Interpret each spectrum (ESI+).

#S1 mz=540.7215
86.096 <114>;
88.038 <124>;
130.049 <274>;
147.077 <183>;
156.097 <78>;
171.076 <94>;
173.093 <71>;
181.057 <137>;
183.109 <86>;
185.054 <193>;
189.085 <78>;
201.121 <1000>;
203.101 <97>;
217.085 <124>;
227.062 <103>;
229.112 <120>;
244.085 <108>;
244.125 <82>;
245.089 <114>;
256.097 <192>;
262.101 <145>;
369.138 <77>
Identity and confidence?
Fragments with one fitting formula: 130.049 C5H8NO3+, 88.038 C3H6NO2+, 86.096 C5H12N+. Retention time: 93 s.

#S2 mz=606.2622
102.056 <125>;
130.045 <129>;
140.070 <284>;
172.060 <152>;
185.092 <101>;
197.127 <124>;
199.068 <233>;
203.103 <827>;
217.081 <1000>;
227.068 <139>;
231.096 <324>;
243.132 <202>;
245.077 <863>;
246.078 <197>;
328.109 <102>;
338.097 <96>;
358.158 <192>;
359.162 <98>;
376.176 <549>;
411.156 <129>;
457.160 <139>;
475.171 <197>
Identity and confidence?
Ion C24H40N5O13+, likely [M+H]+ of C24H39N5O13; structure open. This scan alone may not settle the call. Estimated probability 0.91. Retention time: 103 s.
Fragment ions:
  359.162 = C12H27N2O10+
  358.158 = C15H24N3O7+
  338.097 = C14H16N3O7+
  243.132 = C11H19N2O4+
  231.096 = C9H15N2O5+
  227.068 = C14H11O3+
  217.081 = C8H13N2O5+
  203.103 = C8H15N2O4+
  197.127 = C10H17N2O2+
  185.092 = C8H13N2O3+
  140.070 = C7H10NO2+

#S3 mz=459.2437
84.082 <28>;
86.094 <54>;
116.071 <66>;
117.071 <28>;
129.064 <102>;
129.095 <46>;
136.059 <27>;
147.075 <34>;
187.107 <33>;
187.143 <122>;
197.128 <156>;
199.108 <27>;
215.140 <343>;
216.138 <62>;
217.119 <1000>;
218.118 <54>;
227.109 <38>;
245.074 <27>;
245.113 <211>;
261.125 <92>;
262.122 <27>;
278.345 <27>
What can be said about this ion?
Ion C20H35N4O8+, likely [M+H]+ of C20H34N4O8; structure open. This scan alone may not settle the call. Estimated probability 0.91. Retention time: 102 s.
Fragment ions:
  245.113 = C10H17N2O5+
  216.138 = C14H18NO+
  197.128 = C10H17N2O2+
  187.143 = C9H19N2O2+
  129.064 = C5H9N2O2+
  116.071 = C5H10NO2+
  86.094 = C5H12N+
Ranked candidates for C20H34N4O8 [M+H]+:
  8% CCC(C)C(NC(=O)C(N)CCC(=O)O)C(=O)N1CCCC1C(=O)NC(C(=O)O)C(C)O (in silico)
  5% CC(C)CC(NC(=O)C(N)CCC(=O)O)C(=O)N1CCCC1C(=O)NC(C(=O)O)C(C)O (in silico)
  87% other

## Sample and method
Sample origin: Staphylococcus aureus
MS platform: impact
Time: 1.50 h
Medium: RPMI + 10% LB
Strain: D592
Method: positive polarity, MS2
Dataset: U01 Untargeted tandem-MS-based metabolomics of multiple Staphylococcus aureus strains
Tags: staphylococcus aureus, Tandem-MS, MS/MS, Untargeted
